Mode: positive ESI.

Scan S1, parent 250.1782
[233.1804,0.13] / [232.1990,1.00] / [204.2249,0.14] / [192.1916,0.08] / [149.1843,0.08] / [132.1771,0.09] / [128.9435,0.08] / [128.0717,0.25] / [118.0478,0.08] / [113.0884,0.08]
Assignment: Best ion formula, uncertain: C13H25NNaO2+. Another ion of the same compound would help confirm this. Some main peaks are unassigned, so the spectrum may be mixed. RT 6.6 min.

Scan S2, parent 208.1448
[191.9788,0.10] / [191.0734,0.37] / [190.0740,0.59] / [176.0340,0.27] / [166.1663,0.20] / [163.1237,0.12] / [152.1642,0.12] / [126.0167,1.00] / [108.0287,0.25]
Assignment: Ion formula C11H18N3O+; adduct and structure open. This scan alone may not settle the call. Some main peaks are unassigned, so the spectrum may be mixed. RT 7.7 min.

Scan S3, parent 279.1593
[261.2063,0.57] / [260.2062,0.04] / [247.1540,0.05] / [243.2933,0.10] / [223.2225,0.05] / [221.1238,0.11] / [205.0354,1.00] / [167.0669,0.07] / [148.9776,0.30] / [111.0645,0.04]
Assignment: Best ion formula, uncertain: C16H23O4+. Some main peaks are unassigned, so the spectrum may be mixed. RT 6.8 min.

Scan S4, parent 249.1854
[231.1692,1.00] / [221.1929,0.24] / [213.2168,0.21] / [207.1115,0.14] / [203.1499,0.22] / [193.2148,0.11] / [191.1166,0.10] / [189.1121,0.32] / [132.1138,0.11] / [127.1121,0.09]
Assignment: Ion formula C16H25O2+; adduct and structure open. This scan alone may not settle the call. Some main peaks are unassigned, so the spectrum may be mixed. RT 8.4 min.

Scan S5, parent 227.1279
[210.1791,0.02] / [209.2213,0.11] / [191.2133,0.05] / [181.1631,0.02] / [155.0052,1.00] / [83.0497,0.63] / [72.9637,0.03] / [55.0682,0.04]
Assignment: Best ion formula, uncertain: C12H19O4+. Some main peaks are unassigned, so the spectrum may be mixed. RT 8.0 min.

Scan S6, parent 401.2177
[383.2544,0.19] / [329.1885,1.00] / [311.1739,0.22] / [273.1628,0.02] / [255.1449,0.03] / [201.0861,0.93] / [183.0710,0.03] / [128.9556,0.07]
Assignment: Ion formula C20H33O8+; adduct and structure open. This scan alone may not settle the call. Some main peaks are unassigned, so the spectrum may be mixed. RT 7.0 min.

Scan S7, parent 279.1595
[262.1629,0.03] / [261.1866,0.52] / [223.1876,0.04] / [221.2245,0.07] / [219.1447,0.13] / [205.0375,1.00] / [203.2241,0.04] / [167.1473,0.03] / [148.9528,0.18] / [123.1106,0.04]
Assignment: Ion formula C16H23O4+; adduct and structure open. This scan alone may not settle the call. Some main peaks are unassigned, so the spectrum may be mixed. RT 8.5 min.

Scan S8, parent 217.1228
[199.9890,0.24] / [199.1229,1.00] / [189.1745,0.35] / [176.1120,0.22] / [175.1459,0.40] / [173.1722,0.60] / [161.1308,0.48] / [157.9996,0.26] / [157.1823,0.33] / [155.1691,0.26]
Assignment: Ion formula C14H17O2+; adduct and structure open. Another ion of the same compound would help confirm this. Some main peaks are unassigned, so the spectrum may be mixed. RT 8.5 min.

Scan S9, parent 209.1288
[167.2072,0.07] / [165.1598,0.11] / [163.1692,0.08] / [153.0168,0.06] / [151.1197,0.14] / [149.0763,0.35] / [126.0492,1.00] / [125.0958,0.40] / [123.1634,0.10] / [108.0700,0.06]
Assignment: Ion formula C11H17N2O2+; adduct and structure open. This scan alone may not settle the call. Some main peaks are unassigned, so the spectrum may be mixed. RT 7.6 min.

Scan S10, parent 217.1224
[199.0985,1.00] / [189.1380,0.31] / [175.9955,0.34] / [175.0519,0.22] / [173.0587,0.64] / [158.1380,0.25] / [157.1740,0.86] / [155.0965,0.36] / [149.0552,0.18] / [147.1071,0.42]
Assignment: Ion formula C14H17O2+; adduct and structure open. This scan alone may not settle the call. Some main peaks are unassigned, so the spectrum may be mixed. RT 7.5 min.

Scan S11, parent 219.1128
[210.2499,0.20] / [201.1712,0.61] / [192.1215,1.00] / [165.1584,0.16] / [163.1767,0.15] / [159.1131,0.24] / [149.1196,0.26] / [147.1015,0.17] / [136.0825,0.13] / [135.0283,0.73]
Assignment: Best ion formula, uncertain: C12H15N2O2+. Some main peaks are unassigned, so the spectrum may be mixed. RT 8.0 min.

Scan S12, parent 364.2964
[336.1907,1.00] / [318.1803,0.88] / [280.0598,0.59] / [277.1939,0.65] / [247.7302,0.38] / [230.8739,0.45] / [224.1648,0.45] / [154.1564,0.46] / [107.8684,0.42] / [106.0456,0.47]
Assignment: Best ion formula, uncertain: C21H38N3O2+. This scan alone may not settle the call. RT 6.8 min.

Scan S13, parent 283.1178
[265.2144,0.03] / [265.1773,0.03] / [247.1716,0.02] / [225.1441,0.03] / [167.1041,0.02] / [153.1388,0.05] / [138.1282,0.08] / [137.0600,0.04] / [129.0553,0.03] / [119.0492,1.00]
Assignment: C14H19O6+; most likely C14H18O6 as [M+H]+. No structure assigned. This scan alone may not settle the call. RT 6.9 min.
Fragment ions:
- m/z 137.0600 C8H9O2+
- m/z 119.0492 C8H7O+

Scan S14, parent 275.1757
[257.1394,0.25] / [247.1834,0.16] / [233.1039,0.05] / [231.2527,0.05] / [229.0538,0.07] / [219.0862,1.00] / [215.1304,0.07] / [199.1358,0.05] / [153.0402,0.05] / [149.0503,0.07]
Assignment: Best ion formula, uncertain: C16H23N2O2+. This scan alone may not settle the call. Some main peaks are unassigned, so the spectrum may be mixed. RT 7.3 min.

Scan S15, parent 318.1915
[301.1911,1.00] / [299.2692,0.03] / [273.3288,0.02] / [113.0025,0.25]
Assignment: Best ion formula, uncertain: C15H28NO6+. This scan alone may not settle the call. RT 7.8 min.

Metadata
Organism or sample type: Homo sapiens
Acquired on: LTQ Orbitrap Velos
Study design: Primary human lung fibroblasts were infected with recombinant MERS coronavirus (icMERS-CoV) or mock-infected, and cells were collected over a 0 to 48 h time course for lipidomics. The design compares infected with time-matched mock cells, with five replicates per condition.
Material: primary lung fibroblasts
Method: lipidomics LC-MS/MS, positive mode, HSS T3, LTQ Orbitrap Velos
Treatment: mock infection (no virus)
Time: 24 h
Dataset: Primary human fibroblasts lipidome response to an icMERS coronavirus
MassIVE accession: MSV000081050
